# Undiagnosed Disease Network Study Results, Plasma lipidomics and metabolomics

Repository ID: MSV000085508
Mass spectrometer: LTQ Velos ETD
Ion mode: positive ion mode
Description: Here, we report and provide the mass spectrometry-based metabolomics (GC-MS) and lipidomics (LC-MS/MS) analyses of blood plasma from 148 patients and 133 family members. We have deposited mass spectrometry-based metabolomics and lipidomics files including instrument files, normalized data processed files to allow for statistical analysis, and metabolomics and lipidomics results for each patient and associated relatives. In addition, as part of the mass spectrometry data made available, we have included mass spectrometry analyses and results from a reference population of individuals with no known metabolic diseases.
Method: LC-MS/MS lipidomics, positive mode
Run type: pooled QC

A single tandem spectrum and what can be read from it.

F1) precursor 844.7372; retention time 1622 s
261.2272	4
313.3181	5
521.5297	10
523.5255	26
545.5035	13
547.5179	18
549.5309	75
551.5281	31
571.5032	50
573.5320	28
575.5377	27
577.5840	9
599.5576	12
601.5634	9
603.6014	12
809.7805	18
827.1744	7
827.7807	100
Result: Tentative composition C53H98NO6+. A better scan would help confirm this.
